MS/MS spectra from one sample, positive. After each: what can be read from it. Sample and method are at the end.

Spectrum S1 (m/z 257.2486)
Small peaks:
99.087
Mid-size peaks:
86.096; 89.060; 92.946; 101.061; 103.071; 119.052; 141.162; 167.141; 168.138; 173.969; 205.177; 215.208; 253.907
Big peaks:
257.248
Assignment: Fragments with one fitting formula: 141.162 C10H21+, 89.060 C4H9O2+. Commonly read as 89.060 (polyethylene glycol unit), though other structures fit. No confident formula. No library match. Retention 6.7 min.

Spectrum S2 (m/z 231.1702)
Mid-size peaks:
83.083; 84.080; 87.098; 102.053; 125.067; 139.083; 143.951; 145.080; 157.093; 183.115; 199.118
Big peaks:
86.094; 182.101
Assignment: Composition C11H23N2O3+; not identified further. A better scan would help confirm this. Much of the strong signal is not assigned to this ion. Retention 6.9 min.

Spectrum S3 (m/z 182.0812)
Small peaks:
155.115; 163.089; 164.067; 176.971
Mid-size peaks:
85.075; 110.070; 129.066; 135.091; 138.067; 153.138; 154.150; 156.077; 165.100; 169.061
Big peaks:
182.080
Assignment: Ion formula probably C9H12NO3+. A better scan would help confirm this. Retention 7.1 min.

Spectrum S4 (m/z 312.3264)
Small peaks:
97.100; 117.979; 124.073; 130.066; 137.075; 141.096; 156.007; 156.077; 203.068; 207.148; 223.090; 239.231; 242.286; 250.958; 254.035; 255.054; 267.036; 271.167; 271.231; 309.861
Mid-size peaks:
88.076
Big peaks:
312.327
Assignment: Ion formula probably C20H42NO+. A better scan would help confirm this. Retention 7.3 min.

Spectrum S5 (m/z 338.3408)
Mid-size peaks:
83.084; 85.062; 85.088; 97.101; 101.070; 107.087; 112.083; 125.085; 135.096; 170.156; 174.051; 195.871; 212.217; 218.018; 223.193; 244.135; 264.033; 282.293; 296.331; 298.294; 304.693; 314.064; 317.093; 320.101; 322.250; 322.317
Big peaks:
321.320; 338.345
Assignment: Fragments with one fitting formula: 101.070 C4H9N2O+, 97.101 C7H13+, 83.084 C6H11+. No confident formula. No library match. Retention 7.3 min.

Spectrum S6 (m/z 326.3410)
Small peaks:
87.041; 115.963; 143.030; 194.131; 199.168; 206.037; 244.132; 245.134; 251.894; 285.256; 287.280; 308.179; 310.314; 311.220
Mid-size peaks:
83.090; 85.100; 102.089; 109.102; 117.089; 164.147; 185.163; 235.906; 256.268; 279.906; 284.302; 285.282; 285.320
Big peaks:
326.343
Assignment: Fragments with one fitting formula: 109.102 C8H13+, 85.100 C6H13+. No confident formula. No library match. Retention 7.4 min.

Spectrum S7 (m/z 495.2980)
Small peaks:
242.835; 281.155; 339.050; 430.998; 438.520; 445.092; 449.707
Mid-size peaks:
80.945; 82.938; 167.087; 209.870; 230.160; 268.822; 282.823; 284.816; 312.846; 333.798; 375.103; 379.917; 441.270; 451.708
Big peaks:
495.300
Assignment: Composition C29H45NaO3P+; not identified further. Another ion of the same compound would help confirm this. Retention 7.6 min.

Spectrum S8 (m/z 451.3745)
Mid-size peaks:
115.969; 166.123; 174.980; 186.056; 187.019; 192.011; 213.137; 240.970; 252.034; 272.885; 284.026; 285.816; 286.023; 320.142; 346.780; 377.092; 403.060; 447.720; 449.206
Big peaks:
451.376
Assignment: Composition C26H52NaO4+; not identified further. Another ion of the same compound would help confirm this. Retention 7.7 min.

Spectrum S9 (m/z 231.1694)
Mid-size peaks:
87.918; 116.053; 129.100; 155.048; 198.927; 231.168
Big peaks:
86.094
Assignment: [M+H]+ of C11H22N2O3; a weak lead is H-Ile-Val-OH, CCC(C)C(N)C(=O)NC(C(=O)O)C(C)C or something close to it. A better scan would help confirm this. Confidence 0.54. Retention 7.8 min.
Peak formulas, by exact mass: 231.168 C11H23N2O3+ (precursor) | 129.100 C6H13N2O+ | 86.094 C5H12N+
Structure candidates for C11H22N2O3 [M+H]+, most likely first: 0.47 H-Ile-Val-OH, CCC(C)C(N)C(=O)NC(C(=O)O)C(C)C | 0.06 Leucylvaline, CC(C)CC(N)C(=O)NC(C(=O)O)C(C)C | 0.47 not listed

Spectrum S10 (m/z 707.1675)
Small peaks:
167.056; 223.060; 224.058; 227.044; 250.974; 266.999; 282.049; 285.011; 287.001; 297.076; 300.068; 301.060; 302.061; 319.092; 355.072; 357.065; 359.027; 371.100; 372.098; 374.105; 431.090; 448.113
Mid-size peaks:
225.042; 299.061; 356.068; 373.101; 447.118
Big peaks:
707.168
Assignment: No confident formula. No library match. Retention 7.9 min.

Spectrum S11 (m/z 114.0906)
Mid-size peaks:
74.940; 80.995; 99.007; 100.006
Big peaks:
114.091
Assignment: Ion formula probably C6H12NO+. A better scan would help confirm this. Retention 8.1 min.

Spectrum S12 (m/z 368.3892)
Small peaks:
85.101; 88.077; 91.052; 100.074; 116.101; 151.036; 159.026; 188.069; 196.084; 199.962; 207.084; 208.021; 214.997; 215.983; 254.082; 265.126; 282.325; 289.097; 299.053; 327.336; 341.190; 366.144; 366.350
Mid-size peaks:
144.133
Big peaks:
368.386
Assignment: Fragments with one fitting formula: 88.077 C4H10NO+, 85.101 C6H13+. No confident formula. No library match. Retention 8.3 min.

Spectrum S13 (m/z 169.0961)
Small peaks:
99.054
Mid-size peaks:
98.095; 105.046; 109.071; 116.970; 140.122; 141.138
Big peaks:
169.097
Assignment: Ion formula probably C8H13N2O2+. A better scan would help confirm this. Retention 8.3 min.

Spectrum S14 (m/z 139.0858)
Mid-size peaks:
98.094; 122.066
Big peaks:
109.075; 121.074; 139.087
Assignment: Ion formula probably C7H11N2O+. Confidence 0.62. Retention 8.4 min.
Peak formulas, by exact mass: 139.087 C7H11N2O+ (precursor) | 121.074 C7H9N2+ | 109.075 C6H9N2+
Structure candidates for C7H10N2O [M+H]+, most likely first: 0.37 3-(2-methyl-1H-imidazol-5-yl)prop-2-en-1-ol, Cc1ncc(C=CCO)[nH]1 | 0.63 not listed

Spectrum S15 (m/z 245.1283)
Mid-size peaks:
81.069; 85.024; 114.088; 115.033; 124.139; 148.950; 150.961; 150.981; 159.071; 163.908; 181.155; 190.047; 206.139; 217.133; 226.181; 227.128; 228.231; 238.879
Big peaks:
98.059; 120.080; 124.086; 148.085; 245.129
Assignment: Ion C14H17N2O2+, likely [M+H]+ of C14H16N2O2; structure open. Retention 8.4 min.

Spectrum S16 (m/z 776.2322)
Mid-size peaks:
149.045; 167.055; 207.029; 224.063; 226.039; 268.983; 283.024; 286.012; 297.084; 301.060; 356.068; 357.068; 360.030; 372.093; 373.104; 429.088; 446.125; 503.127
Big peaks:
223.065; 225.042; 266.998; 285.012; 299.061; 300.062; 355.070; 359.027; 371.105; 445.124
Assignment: Likely siloxane background ion. A better scan would help confirm this. Confidence 0.93. Retention 8.4 min.

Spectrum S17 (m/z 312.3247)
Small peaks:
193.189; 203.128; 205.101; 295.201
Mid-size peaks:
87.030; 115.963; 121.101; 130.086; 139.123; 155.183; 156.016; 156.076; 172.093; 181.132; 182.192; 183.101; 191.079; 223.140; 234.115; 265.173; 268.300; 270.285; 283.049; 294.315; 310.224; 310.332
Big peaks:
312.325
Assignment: Ion formula probably C20H42NO+. A better scan would help confirm this. Retention 8.4 min.

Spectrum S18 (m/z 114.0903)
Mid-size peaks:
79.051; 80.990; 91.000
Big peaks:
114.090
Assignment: Composition C6H12NO+; not identified further. A better scan would help confirm this. Retention 8.5 min.

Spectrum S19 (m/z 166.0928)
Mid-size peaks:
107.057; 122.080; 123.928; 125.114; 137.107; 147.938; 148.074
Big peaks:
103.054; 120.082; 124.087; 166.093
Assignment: Fragments with one fitting formula: 122.080 C4H12NO3+. No confident formula. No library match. Retention 8.6 min.

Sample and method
Source: Escherichia coli
Instrument: maXis 4G
This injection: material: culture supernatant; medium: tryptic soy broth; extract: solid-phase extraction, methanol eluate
Study: AMG Bloom Attack
Repository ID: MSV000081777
